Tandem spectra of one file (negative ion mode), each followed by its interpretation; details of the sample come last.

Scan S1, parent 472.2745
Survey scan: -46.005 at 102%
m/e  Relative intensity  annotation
426.270  1.000  C20H36N5O5-
426.236  0.421  C19H32N5O6-
394.210  0.230  C18H28N5O5-
171.101  0.226  C9H15O3-
112.985  0.223
311.221  0.211
404.247  0.207  C17H34N5O6-
441.744  0.181
382.208  0.176  C17H28N5O5-
110.924  0.168
The ion is C21H38N5O7-. A better scan would help confirm this. Eluted at 105 s. CE 35.

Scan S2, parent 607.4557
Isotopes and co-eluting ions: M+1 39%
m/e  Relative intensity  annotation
607.456  1.000  C36H63O7- (precursor)
313.237  0.175  C18H33O4-
311.221  0.118  C18H31O4-
589.445  0.096  C36H61O6-
295.226  0.095  C18H31O3-
293.211  0.074  C18H29O3-
297.151  0.050  C19H21O3-
171.102  0.049  C9H15O3-
293.175  0.042  C17H25O4-
236.104  0.034
221.154  0.031  C14H21O2-
329.232  0.028  C18H33O5-
277.183  0.027
435.346  0.027  C27H47O4-
571.434  0.023  C36H59O5-
269.211  0.019  C16H29O3-
507.365  0.018  C30H51O6-
211.133  0.016  C12H19O3-
220.146  0.015
185.117  0.014  C10H17O3-
277.215  0.014  C18H29O2-
417.336  0.013  C27H45O3-
Ion formula probably C36H63O7-. The call may need more than this one scan. Eluted at 105 s. CE 35.

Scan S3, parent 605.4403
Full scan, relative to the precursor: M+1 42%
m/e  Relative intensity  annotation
605.440  1.000  C36H61O7- (precursor)
311.221  0.365  C18H31O4-
293.211  0.289  C18H29O3-
295.226  0.210  C18H31O3-
309.206  0.154  C18H29O4-
291.195  0.115  C18H27O3-
587.430  0.072  C36H59O6-
236.104  0.063
171.102  0.061  C9H15O3-
313.237  0.058  C18H33O4-
293.175  0.056  C17H25O4-
275.200  0.055  C18H27O2-
112.985  0.052
297.152  0.050
277.183  0.047
221.154  0.043  C14H21O2-
487.340  0.036  C30H47O5-
155.107  0.032  C9H15O2-
319.226  0.030  C20H31O3-
277.216  0.029  C18H29O2-
569.422  0.023  C36H57O5-
267.196  0.023  C16H27O3-
Ion formula probably C36H61O7-. Eluted at 105 s. CE 35.

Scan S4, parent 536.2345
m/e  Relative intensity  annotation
240.134  1.000  C11H18N3O3-
490.229  0.765  C23H32N5O7-
460.219  0.522  C22H30N5O6-
295.226  0.384  C18H31O3-
222.124  0.321  C11H16N3O2-
490.192  0.231  C22H28N5O8-
311.222  0.179
358.096  0.155
82.924  0.130
463.048  0.125
468.465  0.124
112.986  0.123
277.266  0.123
301.944  0.121
91.966  0.119
The ion is C24H34N5O9-. A better scan would help confirm this. Eluted at 106 s. CE 35.

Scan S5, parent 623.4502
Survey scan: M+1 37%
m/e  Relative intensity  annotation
623.450  1.000  C36H63O8- (precursor)
311.221  0.978  C18H31O4-
293.211  0.598  C18H29O3-
313.237  0.504  C18H33O4-
171.102  0.203  C9H15O3-
329.232  0.167  C18H33O5-
295.227  0.152  C18H31O3-
309.206  0.104  C18H29O4-
291.195  0.104  C18H27O3-
311.167  0.093  C13H27O8-
327.216  0.086  C18H31O5-
211.133  0.076  C12H19O3-
209.117  0.067  C12H17O3-
185.117  0.056  C10H17O3-
139.112  0.046  C9H15O-
605.440  0.044  C36H61O7-
197.117  0.040  C11H17O3-
Ion formula probably C36H63O8-. Eluted at 106 s. CE 35.

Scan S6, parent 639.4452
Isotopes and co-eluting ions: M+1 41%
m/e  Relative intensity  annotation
639.445  1.000  C36H63O9- (precursor)
327.216  0.420  C18H31O5-
311.221  0.338  C18H31O4-
329.232  0.334  C18H33O5-
313.237  0.264  C18H33O4-
171.102  0.230  C9H15O3-
293.211  0.148  C18H29O3-
209.117  0.137  C12H17O3-
295.226  0.134  C18H31O3-
291.195  0.133  C18H27O3-
309.206  0.099  C18H29O4-
185.117  0.082  C10H17O3-
201.112  0.079  C10H17O4-
307.190  0.076  C18H27O4-
155.107  0.068  C9H15O2-
621.436  0.067  C36H61O8-
297.243  0.064  C18H33O3-
197.117  0.063  C11H17O3-
125.096  0.062  C8H13O-
311.166  0.061  C20H23O3-
211.133  0.059  C12H19O3-
297.152  0.055  C12H25O8-
Ion formula probably C36H63O9-. Eluted at 106 s. CE 35.

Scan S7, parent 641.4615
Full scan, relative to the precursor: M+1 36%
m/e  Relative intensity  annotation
329.232  1.000  C18H33O5-
641.461  0.948  C36H65O9- (precursor)
311.221  0.147  C18H31O4-
171.102  0.136  C9H15O3-
211.133  0.085  C12H19O3-
293.211  0.069  C18H29O3-
313.237  0.050  C18H33O4-
229.143  0.046  C12H21O4-
201.112  0.041  C10H17O4-
139.112  0.040  C9H15O-
Ion formula probably C36H65O9-. Another ion of the same compound would help confirm this. Eluted at 106 s. CE 35.

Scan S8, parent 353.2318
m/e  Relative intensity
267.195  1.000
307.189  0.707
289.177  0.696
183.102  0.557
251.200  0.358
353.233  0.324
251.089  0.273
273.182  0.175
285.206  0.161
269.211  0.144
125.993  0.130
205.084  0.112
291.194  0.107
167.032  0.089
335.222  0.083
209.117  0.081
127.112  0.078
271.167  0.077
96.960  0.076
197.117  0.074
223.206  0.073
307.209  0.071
Mass differences fit C2H6O to 307.189. The spectrum may be mixed. Eluted at 106 s. CE 35.

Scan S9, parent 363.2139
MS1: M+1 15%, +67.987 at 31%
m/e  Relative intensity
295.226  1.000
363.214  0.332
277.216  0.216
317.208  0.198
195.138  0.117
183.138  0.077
Mass differences fit CH2O2 to 317.208. Tentative formulas, best first: C21H31O5- 0.35. Eluted at 107 s. CE 35.

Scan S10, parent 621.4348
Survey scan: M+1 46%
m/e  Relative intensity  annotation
621.434  1.000  C36H61O8- (precursor)
293.211  0.909  C18H29O3-
309.206  0.560  C18H29O4-
311.221  0.548  C18H31O4-
291.195  0.511  C18H27O3-
295.227  0.297  C18H31O3-
313.237  0.255  C18H33O4-
307.190  0.174  C18H27O4-
311.167  0.173  C13H27O8-
171.102  0.142  C9H15O3-
209.117  0.116  C12H17O3-
185.117  0.112  C10H17O3-
289.178  0.107  C18H25O3-
335.220  0.105  C20H31O4-
267.196  0.076  C16H27O3-
125.097  0.076  C8H13O-
277.183  0.075
325.201  0.071  C18H29O5-
329.231  0.061  C18H33O5-
317.209  0.060  C20H29O3-
327.216  0.056  C18H31O5-
603.425  0.054  C36H59O7-
Ion formula probably C36H61O8-. Eluted at 107 s. CE 35.

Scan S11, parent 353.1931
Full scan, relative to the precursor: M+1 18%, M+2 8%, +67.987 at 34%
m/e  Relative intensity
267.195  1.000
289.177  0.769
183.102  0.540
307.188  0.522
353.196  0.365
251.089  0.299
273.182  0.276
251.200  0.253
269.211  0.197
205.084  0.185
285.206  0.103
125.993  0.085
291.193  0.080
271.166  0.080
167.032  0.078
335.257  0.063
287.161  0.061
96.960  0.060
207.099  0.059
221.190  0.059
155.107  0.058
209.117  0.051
Mass differences fit CH2O2 to 307.188, CH2O2 + H2O to 289.177. Eluted at 107 s. CE 35.

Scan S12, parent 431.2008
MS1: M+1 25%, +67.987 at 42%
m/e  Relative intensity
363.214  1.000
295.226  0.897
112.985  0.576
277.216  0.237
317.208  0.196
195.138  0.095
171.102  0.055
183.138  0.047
Reads as magnesium adduct ion (MgC15H36N2O8Cl-). Eluted at 107 s. CE 35.

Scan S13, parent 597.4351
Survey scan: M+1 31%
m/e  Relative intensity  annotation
293.211  1.000  C18H29O3-
267.195  0.612  C16H27O3-
311.221  0.545  C18H31O4-
597.434  0.225  C34H61O8- (precursor)
285.206  0.202  C16H29O4-
311.167  0.140  C13H27O8-
171.102  0.094  C9H15O3-
295.226  0.075  C18H31O3-
313.236  0.071  C18H33O4-
327.216  0.070  C18H31O5-
277.183  0.066
113.097  0.064  C7H13O-
329.232  0.060  C18H33O5-
185.117  0.045  C10H17O3-
155.107  0.044  C9H15O2-
297.152  0.042  C12H25O8-
Ion formula probably C34H61O8-. Eluted at 107 s. CE 35.

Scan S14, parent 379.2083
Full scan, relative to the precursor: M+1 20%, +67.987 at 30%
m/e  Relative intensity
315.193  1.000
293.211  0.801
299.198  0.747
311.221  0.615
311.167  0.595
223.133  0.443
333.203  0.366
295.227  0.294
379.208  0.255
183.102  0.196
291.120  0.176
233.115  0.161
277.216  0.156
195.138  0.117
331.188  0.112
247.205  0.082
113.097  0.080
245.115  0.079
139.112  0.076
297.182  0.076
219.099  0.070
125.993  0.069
Mass differences fit CH2O2 to 333.203, CH2O2 + H2O to 315.193. Eluted at 108 s. CE 35.

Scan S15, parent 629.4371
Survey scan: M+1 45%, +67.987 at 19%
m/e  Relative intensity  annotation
629.438  1.000  C36H62NaO7- (precursor)
295.227  0.729
315.193  0.719
299.198  0.527
293.211  0.350
315.252  0.329  C18H35O4-
333.203  0.314
317.209  0.287
311.167  0.241
313.237  0.238
277.216  0.173
311.221  0.171
297.242  0.113
233.115  0.100  C12H18NaO3-
331.188  0.099
223.132  0.082
195.138  0.080  C12H19O2-
297.152  0.065
183.102  0.058  C10H15O3-
335.221  0.058
171.102  0.057  C9H15O3-
361.216  0.054  C16H34NaO7-
C36H62NaO7-; most likely C36H64O7 as [M+Na-2H]-. No structure assigned. Another ion of the same compound would help confirm this. Eluted at 108 s. CE 35.

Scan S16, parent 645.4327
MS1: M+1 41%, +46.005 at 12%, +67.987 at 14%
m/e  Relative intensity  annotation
315.193  1.000
293.211  0.667
299.198  0.635
311.167  0.627  C13H27O8-
645.432  0.580  C36H62NaO8- (precursor)
333.204  0.424
313.237  0.318
295.226  0.300
311.221  0.269
331.188  0.192
331.247  0.131  C18H35O5-
233.115  0.123  C12H18NaO3-
329.232  0.109
277.216  0.103
297.182  0.093  C18H26NaO2-
219.099  0.092  C11H16NaO3-
193.083  0.080  C9H14NaO3-
331.166  0.073
223.132  0.072
269.211  0.070
247.205  0.067
113.096  0.065  C7H13O-
Ion formula probably C36H62NaO8-. Another ion of the same compound would help confirm this. Eluted at 108 s. CE 35.

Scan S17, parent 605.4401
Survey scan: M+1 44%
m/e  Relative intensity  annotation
293.211  1.000  C18H29O3-
605.440  0.262  C36H61O7- (precursor)
311.221  0.190  C18H31O4-
291.197  0.184  C18H27O3-
295.227  0.160  C18H31O3-
311.167  0.146
309.206  0.088  C18H29O4-
112.985  0.046
Ion formula probably C36H61O7-. Eluted at 108 s. CE 35.

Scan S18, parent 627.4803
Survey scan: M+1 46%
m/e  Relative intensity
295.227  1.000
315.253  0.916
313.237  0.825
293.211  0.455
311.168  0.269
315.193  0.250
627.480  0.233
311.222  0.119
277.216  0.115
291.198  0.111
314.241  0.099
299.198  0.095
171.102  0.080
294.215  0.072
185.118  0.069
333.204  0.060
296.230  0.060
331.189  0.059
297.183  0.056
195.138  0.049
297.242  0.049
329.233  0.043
Possibly a dimer of the ion at 313.237. Tentative formulas, best first: C37H63N4O4- 0.09. Eluted at 109 s. CE 35.

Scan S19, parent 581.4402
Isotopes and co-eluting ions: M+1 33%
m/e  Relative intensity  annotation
295.226  1.000  C18H31O3-
267.195  0.667  C16H27O3-
293.211  0.396  C18H29O3-
269.211  0.293  C16H29O3-
581.440  0.271  C34H61O7- (precursor)
311.221  0.270  C18H31O4-
277.216  0.125  C18H29O2-
285.206  0.100  C16H29O4-
313.237  0.057  C18H33O4-
112.985  0.054
183.101  0.051  C10H15O3-
195.138  0.050  C12H19O2-
265.146  0.048
171.102  0.048  C9H15O3-
311.167  0.040
Ion formula probably C34H61O7-. Eluted at 109 s. CE 35.

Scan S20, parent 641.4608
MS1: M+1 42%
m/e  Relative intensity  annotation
641.461  1.000  C36H65O9- (precursor)
329.232  0.914  C18H33O5-
171.102  0.195  C9H15O3-
311.221  0.142  C18H31O4-
293.211  0.118  C18H29O3-
325.183  0.086
211.133  0.086  C12H19O3-
311.167  0.076
295.226  0.062  C18H31O3-
291.197  0.049  C18H27O3-
201.112  0.043  C10H17O4-
313.237  0.040  C18H33O4-
229.143  0.040  C12H21O4-
139.112  0.039  C9H15O-
327.216  0.037  C18H31O5-
C36H65O9-; most likely C34H62O7 as [M+CH3COO]-. No structure assigned. Another ion of the same compound would help confirm this. Eluted at 109 s. CE 35.

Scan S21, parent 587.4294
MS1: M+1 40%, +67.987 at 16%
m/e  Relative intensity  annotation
293.211  1.000
587.428  0.401  C34H60NaO6- (precursor)
291.198  0.375
295.227  0.225
269.211  0.183
277.183  0.103
277.216  0.057
317.209  0.057
315.253  0.042  C18H35O4-
Ion formula probably C34H60NaO6-. Another ion of the same compound would help confirm this. Eluted at 110 s. CE 35.

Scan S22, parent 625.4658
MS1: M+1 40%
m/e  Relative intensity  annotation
295.226  1.000  C18H31O3-
313.237  0.377  C18H33O4-
315.252  0.286  C18H35O4-
293.211  0.162  C18H29O3-
315.193  0.080  C20H27O3-
311.167  0.069  C13H27O8-
291.198  0.054  C18H27O3-
277.216  0.052  C18H29O2-
296.230  0.044
294.214  0.044
Ion formula probably C36H65O8-. Another ion of the same compound would help confirm this. Eluted at 111 s. CE 35.

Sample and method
Sample origin: Homo sapiens
MS platform: Obitrap ID-X Tribrid
Method: HILIC, negative ESI, metabolomics
Decomposition stage: Skeletonised
Time: 872 days post-mortem
Material: tibial bone
Clinical group: deceased body donor
Study: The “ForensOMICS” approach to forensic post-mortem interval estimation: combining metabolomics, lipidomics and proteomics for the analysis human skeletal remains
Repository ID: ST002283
